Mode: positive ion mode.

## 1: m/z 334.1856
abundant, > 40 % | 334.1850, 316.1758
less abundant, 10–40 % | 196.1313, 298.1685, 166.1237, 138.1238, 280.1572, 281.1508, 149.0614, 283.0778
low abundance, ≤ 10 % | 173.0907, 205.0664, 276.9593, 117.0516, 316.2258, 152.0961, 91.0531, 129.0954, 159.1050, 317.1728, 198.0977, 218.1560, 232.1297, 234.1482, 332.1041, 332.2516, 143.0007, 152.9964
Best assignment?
The ion is C15H28NO7+. This scan alone may not settle the call. Retention time: 75 s.

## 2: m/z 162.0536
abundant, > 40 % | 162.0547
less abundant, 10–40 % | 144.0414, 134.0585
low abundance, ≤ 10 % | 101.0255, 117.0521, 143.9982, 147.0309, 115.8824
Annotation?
The ion is C9H8NO2+. This scan alone may not settle the call. Retention time: 92 s.

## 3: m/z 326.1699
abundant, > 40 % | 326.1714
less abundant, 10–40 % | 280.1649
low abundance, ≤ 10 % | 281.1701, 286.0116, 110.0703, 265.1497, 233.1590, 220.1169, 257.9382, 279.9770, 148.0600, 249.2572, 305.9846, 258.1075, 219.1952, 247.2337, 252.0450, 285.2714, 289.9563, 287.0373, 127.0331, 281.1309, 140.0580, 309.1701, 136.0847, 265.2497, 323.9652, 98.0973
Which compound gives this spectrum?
Losses from the precursor: CH2O2 to 280.1649. Candidate ion formulas, none certain: C15H24N3O5+ (score 0.33, explains 44%). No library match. Retention time: 115 s.

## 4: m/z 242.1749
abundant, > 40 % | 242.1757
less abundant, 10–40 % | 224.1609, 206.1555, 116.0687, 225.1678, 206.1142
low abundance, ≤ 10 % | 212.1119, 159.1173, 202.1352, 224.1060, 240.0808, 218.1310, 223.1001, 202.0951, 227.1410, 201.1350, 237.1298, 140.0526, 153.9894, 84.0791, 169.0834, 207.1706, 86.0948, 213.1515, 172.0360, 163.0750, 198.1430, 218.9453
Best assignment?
Tentative composition C13H24NO3+. Retention time: 135 s.

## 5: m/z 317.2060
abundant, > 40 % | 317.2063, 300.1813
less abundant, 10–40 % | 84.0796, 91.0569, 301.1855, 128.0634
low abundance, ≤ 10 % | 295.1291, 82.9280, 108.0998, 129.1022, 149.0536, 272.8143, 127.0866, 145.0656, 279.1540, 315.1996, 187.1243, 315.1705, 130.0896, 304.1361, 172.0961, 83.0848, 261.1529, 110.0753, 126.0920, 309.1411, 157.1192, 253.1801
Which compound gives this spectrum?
Low-mass fragments fit 84.0796 C5H10N+, 83.0848 C6H11+. Possible markers: 84.0796 (lysine or pipecolate immonium). No confident formula. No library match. Retention time: 136 s.

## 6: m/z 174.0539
abundant, > 40 % | 146.0587 [C9H8NO+ (loss of CO)]
less abundant, 10–40 % | 128.0491 [C9H6N+ (loss of CH2O2)], 147.0605, 174.0567, 132.0310, 132.1042
low abundance, ≤ 10 % | 142.9628, 143.9722, 150.9605, 131.9913, 110.9051
Identity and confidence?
Tentative composition C10H8NO2+. Another ion of the same compound would help confirm this. Retention time: 140 s.

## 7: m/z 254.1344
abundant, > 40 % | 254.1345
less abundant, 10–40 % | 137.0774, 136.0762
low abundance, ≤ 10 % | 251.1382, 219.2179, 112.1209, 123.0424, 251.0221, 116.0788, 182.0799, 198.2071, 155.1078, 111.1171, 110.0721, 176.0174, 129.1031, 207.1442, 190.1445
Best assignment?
The ion is C11H21NNaO4+. Another ion of the same compound would help confirm this. Retention time: 146 s.

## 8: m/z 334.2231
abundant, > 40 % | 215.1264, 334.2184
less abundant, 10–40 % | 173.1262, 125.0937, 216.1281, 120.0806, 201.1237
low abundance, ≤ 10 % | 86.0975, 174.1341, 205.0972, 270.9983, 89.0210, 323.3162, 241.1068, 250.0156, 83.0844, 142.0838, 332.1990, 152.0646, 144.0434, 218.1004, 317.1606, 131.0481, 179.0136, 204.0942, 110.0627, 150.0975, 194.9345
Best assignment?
Low-mass fragments fit 120.0806 C8H10N+, 89.0210 C3H5O3+, 86.0975 C5H12N+, 83.0844 C6H11+. No confident formula. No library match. Retention time: 148 s.

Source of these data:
Organism: Homo sapiens
Mass spectrometer: maXis
Sample metadata: method: reverse phase C18, ESI positive, maXis II; material: feces; extract: methanol-water (1:1); clinical group: liver cirrhosis
Project: twin study
